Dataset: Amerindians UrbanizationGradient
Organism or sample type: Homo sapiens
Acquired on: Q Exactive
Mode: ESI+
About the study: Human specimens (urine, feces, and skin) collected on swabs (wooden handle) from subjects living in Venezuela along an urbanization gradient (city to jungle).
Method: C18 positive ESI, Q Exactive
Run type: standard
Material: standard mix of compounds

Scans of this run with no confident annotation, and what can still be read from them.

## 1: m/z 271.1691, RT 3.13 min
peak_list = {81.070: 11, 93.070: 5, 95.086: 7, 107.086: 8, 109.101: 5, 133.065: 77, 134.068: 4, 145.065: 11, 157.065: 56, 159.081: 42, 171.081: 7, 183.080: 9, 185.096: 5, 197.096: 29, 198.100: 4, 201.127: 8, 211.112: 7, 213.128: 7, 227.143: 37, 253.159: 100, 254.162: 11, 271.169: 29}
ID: [M+H]+ of C18H22O2; probably Estrone, CC12CCC3c4ccc(O)cc4CCC3C1CCC2=O or a near isomer. (p = 0.81).
Annotated peaks: 81.070: C6H9+ | 93.070: C7H9+ | 95.086: C7H11+ | 107.086: C8H11+ | 109.101: C8H13+ | 133.065: C9H9O+ | 145.065: C10H9O+ | 157.065: C11H9O+ | 159.081: C11H11O+ | 171.081: C12H11O+ | 183.080: C13H11O+ (C5H12O lost) | 185.096: C13H13O+ (C5H10O lost) | 197.096: C14H13O+ (C4H10O lost) | 201.127: C14H17O+ (C4H6O lost) | 211.112: C15H15O+ (C3H8O lost) | 213.128: C15H17O+ (C3H6O lost) | 227.143: C16H19O+ (C2H4O lost) | 253.159: C18H21O+ (H2O lost) | 271.169: C18H23O2+ (precursor)
Structure candidates for C18H22O2 [M+H]+, most likely first: Estrone, CC12CCC3c4ccc(O)cc4CCC3C1CCC2=O 26% | CC12CCC(=O)C1C1CCc3cc(O)ccc3C1CC2 5% | CC12CCC3c4ccc(O)cc4CCC3C1CC(=O)C2 3% | CC12CCC3c4ccc(O)cc4CCC3C1CC1OC12 3% | something else 63%

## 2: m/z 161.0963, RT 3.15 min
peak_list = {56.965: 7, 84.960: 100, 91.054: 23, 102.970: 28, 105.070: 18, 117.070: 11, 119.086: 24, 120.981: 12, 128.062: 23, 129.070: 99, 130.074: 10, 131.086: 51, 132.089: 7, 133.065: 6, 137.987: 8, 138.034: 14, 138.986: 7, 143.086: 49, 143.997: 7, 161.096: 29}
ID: The ion is C11H13O+. (p = 1.00).
Annotated peaks: 91.054: C7H7+ (C4H6O lost) | 105.070: C8H9+ (C3H4O lost) | 117.070: C9H9+ (C2H4O lost) | 119.086: C9H11+ (C2H2O lost) | 128.062: C10H8+• | 129.070: C10H9+ (CH4O lost) | 131.086: C10H11+ (CH2O lost) | 133.065: C9H9O+ (C2H4 lost) | 143.086: C11H11+ (H2O lost) | 161.096: C11H13O+ (precursor)

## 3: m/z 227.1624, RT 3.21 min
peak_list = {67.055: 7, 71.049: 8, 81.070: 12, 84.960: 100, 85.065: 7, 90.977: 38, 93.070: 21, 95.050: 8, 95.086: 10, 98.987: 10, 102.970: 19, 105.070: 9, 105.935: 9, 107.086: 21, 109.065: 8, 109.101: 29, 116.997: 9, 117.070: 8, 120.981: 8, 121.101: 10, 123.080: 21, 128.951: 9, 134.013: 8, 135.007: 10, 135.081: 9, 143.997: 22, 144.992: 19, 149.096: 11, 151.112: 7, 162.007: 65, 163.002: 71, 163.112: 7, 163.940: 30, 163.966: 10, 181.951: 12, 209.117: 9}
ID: Low-mass fragments fit 151.112 C10H15O+, 109.065 C7H9O+, 93.070 C7H9+.

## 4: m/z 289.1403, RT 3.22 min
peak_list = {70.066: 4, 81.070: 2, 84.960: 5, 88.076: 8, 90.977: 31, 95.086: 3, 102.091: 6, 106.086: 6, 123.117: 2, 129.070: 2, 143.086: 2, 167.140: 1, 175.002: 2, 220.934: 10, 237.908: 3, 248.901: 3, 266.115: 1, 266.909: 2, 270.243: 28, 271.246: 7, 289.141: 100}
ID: Low-mass fragments fit 123.117 C9H15+, 106.086 C4H12NO2+, 102.091 C5H12NO+, 95.086 C7H11+, 88.076 C4H10NO+, 70.066 C4H8N+.

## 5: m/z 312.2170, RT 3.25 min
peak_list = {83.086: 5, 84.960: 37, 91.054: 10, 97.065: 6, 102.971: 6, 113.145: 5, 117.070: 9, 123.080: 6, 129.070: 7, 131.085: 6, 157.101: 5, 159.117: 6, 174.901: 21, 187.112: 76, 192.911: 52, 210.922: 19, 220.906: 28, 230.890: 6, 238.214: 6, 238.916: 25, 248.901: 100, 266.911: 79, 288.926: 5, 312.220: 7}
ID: The ion is C17H30NO4+. A better scan would help confirm this. Much of the strong signal is not assigned to this ion.

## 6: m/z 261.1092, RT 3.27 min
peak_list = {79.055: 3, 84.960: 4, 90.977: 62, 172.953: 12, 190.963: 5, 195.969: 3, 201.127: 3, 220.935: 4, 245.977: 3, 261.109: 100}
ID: Likely inorganic or metal-containing ion. (p = 0.80)

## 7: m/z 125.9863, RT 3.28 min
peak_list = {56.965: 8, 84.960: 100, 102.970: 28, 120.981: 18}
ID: Reads as calcium adduct ion (CaC3H4NO2+). (p = 0.65)

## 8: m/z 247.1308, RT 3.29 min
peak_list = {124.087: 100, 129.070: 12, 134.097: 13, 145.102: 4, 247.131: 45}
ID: Likely formula C11H14N6O ([M+H]+, ion C11H15N6O+). (p = 0.78).
Annotated peaks: 124.087: C6H10N3+ | 247.131: C11H15N6O+ (precursor)

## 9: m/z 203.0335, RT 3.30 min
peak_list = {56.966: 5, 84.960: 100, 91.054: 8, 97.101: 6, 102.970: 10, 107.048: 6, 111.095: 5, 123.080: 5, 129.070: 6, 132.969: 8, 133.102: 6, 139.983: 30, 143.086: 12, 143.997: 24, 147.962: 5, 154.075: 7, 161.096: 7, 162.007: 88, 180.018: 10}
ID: Reads as calcium adduct ion (CaC5H11N2O4+). (p = 0.66)

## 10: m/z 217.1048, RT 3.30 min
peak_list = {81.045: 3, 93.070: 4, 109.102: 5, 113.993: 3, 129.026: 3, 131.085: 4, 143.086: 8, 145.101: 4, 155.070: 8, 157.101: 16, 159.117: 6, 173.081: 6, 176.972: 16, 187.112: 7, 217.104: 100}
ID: Low-mass fragments fit 159.117 C12H15+, 157.101 C12H13+, 145.101 C11H13+, 143.086 C11H11+, 93.070 C7H9+, 81.045 C4H5N2+.

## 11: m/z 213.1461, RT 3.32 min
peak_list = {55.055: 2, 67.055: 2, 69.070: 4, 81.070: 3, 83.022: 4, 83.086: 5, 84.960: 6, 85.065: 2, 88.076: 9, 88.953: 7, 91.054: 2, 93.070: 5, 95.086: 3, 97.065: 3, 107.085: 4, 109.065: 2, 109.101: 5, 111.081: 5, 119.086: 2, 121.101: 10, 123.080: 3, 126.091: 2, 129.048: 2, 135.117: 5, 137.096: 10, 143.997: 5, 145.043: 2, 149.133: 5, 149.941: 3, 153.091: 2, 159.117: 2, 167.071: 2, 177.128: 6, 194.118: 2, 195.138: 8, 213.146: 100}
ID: Low-mass fragments fit 137.096 C9H13O+.

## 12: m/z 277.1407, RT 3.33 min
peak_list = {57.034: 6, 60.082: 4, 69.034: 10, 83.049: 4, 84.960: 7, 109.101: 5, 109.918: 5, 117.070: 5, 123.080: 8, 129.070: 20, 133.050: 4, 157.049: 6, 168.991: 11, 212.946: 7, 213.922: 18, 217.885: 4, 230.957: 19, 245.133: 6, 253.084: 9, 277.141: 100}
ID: The ion is C14H22NaO4+. Another ion of the same compound would help confirm this.

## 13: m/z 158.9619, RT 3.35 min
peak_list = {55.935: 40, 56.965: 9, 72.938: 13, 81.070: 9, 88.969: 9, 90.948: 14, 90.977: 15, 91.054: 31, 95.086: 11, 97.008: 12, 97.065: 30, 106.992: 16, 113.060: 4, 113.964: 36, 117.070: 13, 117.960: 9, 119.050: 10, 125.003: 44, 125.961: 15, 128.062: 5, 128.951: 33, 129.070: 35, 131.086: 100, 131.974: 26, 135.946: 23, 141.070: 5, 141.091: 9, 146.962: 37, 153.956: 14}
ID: Reads as iron adduct ion (FeC3H5NO3+). (p = 0.97)

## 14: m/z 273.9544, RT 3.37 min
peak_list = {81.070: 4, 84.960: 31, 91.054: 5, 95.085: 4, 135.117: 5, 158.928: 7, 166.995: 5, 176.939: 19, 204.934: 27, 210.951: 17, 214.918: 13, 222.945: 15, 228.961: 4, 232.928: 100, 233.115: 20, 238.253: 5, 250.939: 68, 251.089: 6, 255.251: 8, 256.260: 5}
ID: Likely inorganic or metal-containing ion. (p = 0.80)

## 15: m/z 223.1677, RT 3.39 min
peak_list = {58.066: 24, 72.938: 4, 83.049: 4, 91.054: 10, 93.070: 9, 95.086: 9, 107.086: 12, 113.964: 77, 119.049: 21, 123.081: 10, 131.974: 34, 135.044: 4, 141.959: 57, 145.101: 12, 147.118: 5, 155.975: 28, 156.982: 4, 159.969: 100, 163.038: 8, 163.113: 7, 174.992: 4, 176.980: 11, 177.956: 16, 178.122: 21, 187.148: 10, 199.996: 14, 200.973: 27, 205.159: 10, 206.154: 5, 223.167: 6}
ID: Low-mass fragments fit 147.118 C11H15+, 123.081 C8H11O+, 107.086 C8H11+, 95.086 C7H11+, 93.070 C7H9+, 91.054 C7H7+, 58.066 C3H8N+.

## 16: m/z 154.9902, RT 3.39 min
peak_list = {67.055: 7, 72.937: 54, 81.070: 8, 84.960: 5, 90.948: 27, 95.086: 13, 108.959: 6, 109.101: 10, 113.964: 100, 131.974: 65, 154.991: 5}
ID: Likely inorganic or metal-containing ion. (p = 0.80)
